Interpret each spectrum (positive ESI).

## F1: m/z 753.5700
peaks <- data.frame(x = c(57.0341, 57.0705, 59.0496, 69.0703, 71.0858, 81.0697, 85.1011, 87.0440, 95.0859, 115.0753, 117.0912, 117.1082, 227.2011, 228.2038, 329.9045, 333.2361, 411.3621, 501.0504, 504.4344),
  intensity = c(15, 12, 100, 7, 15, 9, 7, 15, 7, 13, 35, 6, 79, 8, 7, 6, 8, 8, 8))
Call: Formula candidates: C47H77O7+ 0.12. By mass alone: 95.0859 C7H11+, 87.0440 C4H7O2+, 85.1011 C6H13+, 81.0697 C6H9+, 71.0858 C5H11+, 69.0703 C5H9+, 59.0496 C3H7O+, 57.0705 C4H9+, 57.0341 C3H5O+. It comes off at 6.3 min.

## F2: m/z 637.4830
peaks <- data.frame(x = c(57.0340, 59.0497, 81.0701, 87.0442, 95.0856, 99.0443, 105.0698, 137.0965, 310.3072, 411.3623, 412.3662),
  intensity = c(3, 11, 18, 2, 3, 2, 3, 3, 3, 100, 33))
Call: By mass alone: 81.0701 C6H9+, 59.0497 C3H7O+. It comes off at 6.4 min.

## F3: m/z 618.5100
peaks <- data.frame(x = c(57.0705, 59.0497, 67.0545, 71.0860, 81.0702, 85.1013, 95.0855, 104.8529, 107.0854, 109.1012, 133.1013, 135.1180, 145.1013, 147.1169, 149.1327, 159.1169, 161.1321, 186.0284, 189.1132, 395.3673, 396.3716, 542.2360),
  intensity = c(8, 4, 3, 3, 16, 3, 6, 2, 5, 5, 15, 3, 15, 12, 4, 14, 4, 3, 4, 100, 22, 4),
  assignment = c("C4H9+", "C3H7O+", NA, NA, "C6H9+", NA, "C7H11+", NA, "C8H11+", "C8H13+", "C10H13+", NA, "C11H13+", "C11H15+", NA, "C12H15+", "C12H17+", NA, "C9H17O4+", "C29H47+", NA, NA))
Call: C38H68NO5+; most likely C38H64O5 as [M+NH4]+. No structure assigned. It comes off at 6.4 min.

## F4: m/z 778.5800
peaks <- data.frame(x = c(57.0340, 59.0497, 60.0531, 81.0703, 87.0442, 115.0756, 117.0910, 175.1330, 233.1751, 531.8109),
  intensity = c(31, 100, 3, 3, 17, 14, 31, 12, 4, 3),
  assignment = c("C3H5O+", "C3H7O+", NA, NA, "C4H7O2+", "C6H11O2+", "C6H13O2+", "C9H19O3+", NA, NA))
Call: Likely the lipid HexCer 37:2;O3 (C43H81NO9, [M+Na]+). This ion alone may not settle the call. It comes off at 6.4 min.

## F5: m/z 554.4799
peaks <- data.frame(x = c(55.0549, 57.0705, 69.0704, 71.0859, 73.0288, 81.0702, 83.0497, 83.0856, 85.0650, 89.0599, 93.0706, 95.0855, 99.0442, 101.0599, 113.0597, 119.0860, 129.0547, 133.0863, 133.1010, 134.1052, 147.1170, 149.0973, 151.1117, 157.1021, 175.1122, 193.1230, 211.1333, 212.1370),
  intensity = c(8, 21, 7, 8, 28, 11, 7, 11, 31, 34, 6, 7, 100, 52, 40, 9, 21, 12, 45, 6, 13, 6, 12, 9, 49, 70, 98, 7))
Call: By mass alone: 157.1021 C12H13+, 149.0973 C10H13O+, 147.1170 C11H15+, 133.1010 C10H13+, 119.0860 C9H11+, 95.0855 C7H11+, 93.0706 C7H9+, 89.0599 C4H9O2+, 83.0856 C6H11+, 81.0702 C6H9+, 73.0288 C3H5O2+, 71.0859 C5H11+, 69.0704 C5H9+, 57.0705 C4H9+, 55.0549 C4H7+. It comes off at 6.4 min.

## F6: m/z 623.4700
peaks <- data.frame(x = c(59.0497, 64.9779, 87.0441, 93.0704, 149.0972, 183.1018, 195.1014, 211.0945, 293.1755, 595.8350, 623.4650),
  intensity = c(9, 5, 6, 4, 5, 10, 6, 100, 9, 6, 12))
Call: By mass alone: 149.0972 C10H13O+, 87.0441 C4H7O2+, 59.0497 C3H7O+. It comes off at 6.4 min.

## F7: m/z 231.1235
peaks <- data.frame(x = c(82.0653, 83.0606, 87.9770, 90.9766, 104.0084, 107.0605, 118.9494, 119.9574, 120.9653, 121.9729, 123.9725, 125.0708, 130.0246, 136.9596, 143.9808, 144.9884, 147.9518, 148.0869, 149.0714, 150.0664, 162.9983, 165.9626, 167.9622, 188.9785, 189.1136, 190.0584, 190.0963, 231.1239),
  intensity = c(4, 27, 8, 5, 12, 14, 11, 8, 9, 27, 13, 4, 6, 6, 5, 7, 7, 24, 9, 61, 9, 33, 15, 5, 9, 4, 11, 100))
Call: Composition C12H15N4O+; not identified further. This scan alone may not settle the call. It comes off at 6.4 min.

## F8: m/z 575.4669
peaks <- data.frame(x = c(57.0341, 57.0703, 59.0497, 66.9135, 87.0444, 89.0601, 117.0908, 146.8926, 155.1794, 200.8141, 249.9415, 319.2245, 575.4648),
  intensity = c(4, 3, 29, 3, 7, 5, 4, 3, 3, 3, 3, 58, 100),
  assignment = c("C3H5O+", "C4H9+", "C3H7O+", NA, "C4H7O2+", NA, "C6H13O2+", NA, "C11H23+", NA, NA, "C18H32NaO3+", "C34H64NaO5+ (precursor)"))
Call: C34H64NaO5+; most likely C34H64O5 as [M+Na]+. No structure assigned. This ion alone may not settle the call. It comes off at 6.4 min.

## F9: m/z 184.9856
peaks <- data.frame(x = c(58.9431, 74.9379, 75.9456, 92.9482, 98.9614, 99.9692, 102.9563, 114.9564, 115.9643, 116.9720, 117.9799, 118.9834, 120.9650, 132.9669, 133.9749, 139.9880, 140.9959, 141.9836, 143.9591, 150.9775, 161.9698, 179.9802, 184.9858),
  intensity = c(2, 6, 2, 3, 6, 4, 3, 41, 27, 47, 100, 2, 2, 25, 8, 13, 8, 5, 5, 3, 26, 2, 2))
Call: Likely inorganic or metal-containing ion. It comes off at 6.4 min.

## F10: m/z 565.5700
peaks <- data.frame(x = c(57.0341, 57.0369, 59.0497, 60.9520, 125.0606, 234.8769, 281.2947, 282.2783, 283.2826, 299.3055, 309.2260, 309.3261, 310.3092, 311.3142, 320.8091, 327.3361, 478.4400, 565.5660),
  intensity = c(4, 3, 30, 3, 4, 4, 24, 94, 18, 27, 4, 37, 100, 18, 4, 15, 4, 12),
  assignment = c(NA, NA, "C3H7O+", NA, NA, NA, "C18H37N2+", "C18H36NO+", NA, "C18H39N2O+", NA, "C20H41N2+", "C20H40NO+", NA, NA, "C20H43N2O+", NA, "C36H73N2O2+ (precursor)"))
Call: Likely N-[2-(hexadecanoylamino)ethyl]octadecanamide, CCCCCCCCCCCCCCCCCC(=O)NCCNC(=O)CCCCCCCCCCCCCCC or a close isomer (C36H72N2O2, [M+H]+). Likely class: Fatty Acyls. It comes off at 6.4 min.
Ranked candidates for C36H72N2O2 [M+H]+: N-[2-(hexadecanoylamino)ethyl]octadecanamide, CCCCCCCCCCCCCCCCCC(=O)NCCNC(=O)CCCCCCCCCCCCCCC, p=78% | something else, p=22%

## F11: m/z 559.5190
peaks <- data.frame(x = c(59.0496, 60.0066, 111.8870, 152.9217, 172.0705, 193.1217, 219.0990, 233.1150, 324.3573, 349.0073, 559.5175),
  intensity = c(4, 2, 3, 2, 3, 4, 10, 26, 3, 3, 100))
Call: Tentative composition C36H67N2O2+. This scan alone may not settle the call. It comes off at 6.4 min.

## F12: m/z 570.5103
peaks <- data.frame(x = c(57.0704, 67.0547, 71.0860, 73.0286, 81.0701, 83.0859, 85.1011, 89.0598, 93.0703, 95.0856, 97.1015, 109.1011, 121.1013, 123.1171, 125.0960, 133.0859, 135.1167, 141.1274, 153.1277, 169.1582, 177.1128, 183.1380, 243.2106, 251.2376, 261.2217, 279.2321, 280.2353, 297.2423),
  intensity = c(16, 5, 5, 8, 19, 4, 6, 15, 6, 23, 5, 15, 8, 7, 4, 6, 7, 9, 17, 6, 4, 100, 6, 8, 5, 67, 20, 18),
  assignment = c("C4H9+", "C5H7+", "C5H11+", "C3H5O2+", "C6H9+", "C6H11+", "C6H13+", NA, "C7H9+", "C7H11+", "C7H13+", "C8H13+", "C9H13+", "C9H15+", "C8H13O+", NA, "C10H15+", "C9H17O+", "C10H17O+", "C11H21O+", NA, "C11H19O2+", "C18H27+", "C17H31O+", "C18H29O+", "C18H31O2+", NA, "C18H33O3+"))
Call: C34H68NO5+; most likely C34H64O5 as [M+NH4]+. No structure assigned. It comes off at 6.5 min.

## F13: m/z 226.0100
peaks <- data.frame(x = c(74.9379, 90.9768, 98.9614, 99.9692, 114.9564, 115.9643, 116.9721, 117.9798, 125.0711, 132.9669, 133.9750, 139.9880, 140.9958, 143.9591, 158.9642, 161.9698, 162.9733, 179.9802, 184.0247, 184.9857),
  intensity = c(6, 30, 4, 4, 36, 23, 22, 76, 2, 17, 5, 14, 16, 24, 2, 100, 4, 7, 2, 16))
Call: Likely inorganic or metal-containing ion. It comes off at 6.5 min.

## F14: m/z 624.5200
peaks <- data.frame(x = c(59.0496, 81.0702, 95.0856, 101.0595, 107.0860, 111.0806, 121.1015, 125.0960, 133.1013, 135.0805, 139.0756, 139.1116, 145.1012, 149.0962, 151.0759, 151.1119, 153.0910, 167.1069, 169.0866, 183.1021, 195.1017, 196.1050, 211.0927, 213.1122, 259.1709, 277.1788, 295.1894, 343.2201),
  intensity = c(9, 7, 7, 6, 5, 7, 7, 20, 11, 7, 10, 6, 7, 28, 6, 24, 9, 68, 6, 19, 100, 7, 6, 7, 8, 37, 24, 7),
  assignment = c("C3H7O+", "C6H9+", "C7H11+", "C5H9O2+", "C8H11+", "C7H11O+", "C9H13+", "C8H13O+", "C10H13+", "C9H11O+", "C8H11O2+", "C9H15O+", "C11H13+", "C10H13O+", "C9H11O2+", "C10H15O+", "C9H13O2+", "C10H15O2+", "C9H13O3+", "C10H15O3+", "C11H15O3+", NA, NA, "C11H17O4+", "C17H23O2+", "C17H25O3+", "C17H27O4+", NA))
Call: Tentative composition C37H70NO6+. It comes off at 6.5 min.

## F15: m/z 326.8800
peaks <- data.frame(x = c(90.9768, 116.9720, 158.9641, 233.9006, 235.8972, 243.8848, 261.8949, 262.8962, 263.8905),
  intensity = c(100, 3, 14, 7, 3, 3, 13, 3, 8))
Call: Likely inorganic or metal-containing ion. It comes off at 6.5 min.

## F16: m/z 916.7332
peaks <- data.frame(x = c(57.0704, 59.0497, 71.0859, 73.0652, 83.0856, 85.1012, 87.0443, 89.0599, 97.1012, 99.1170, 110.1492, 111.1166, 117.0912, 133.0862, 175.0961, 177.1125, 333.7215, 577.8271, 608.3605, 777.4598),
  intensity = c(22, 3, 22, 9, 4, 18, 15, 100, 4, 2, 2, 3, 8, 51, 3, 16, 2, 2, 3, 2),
  assignment = c("C4H9+", NA, "C5H11+", "C4H9O+", NA, "C6H13+", "C4H7O2+", NA, NA, NA, NA, NA, "C6H13O2+", NA, NA, NA, NA, NA, NA, NA))
Call: Tentative composition C59H98NO6+. This scan alone may not settle the call. It comes off at 6.6 min.

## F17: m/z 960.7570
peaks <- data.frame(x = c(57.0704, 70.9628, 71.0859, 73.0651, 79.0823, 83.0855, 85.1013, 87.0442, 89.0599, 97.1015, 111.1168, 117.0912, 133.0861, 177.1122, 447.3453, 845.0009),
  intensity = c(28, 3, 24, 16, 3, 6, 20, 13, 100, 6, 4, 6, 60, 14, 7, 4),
  assignment = c("C4H9+", NA, "C5H11+", "C4H9O+", NA, "C6H11+", "C6H13+", "C4H7O2+", "C4H9O2+", "C7H13+", "C8H15+", "C6H13O2+", "C6H13O3+", "C8H17O4+", "C28H47O4+", NA))
Call: C50H106NO15+; most likely C50H102O15 as [M+NH4]+. No structure assigned. It comes off at 6.6 min.
Ranked candidates for C50H102O15 [M+NH4]+: CCCCCCCCCCCCCCCCCCCCCCOCCOCCOCCOCCOCCOCCOCCOCCOCCOCCOCCOCCOCCOCCO (in silico), p=15% | something else, p=85%

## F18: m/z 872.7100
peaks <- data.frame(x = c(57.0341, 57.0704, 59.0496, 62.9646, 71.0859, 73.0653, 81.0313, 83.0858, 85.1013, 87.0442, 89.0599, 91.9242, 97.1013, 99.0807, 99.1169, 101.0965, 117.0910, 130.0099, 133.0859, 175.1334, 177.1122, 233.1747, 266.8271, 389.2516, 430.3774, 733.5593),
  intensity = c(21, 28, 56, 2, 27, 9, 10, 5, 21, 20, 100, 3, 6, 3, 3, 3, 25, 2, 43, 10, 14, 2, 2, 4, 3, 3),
  assignment = c("C3H5O+", "C4H9+", "C3H7O+", NA, "C5H11+", "C4H9O+", NA, "C6H11+", "C6H13+", "C4H7O2+", NA, NA, "C7H13+", NA, NA, NA, "C6H13O2+", NA, NA, "C9H19O3+", NA, NA, NA, "C20H37O7+", NA, NA))
Call: Tentative composition C46H98NO13+. This scan alone may not settle the call. It comes off at 6.6 min.

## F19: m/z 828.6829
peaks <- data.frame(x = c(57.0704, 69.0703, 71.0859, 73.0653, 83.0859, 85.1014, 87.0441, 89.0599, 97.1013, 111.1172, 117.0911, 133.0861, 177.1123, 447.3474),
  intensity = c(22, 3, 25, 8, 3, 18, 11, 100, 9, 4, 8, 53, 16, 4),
  assignment = c("C4H9+", NA, "C5H11+", "C4H9O+", NA, "C6H13+", "C4H7O2+", NA, "C7H13+", NA, "C6H13O2+", NA, NA, NA))
Call: Tentative composition C44H94NO12+. It comes off at 6.6 min.
Ranked candidates for C44H90O12 [M+NH4]+: CCCCCCCCCCCCCCCCCCCCCCOCCOCCOCCOCCOCCOCCOCCOCCOCCOCCOCCO (in silico), p=17% | something else, p=83%

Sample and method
Source: Homo sapiens
Acquired on: Q Exactive
Study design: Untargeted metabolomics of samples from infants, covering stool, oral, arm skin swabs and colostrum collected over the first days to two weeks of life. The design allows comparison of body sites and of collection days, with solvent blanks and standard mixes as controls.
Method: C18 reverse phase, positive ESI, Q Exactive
Time: day 6
Material: oral cavity swab
Extract: ethanol-water (9:1)
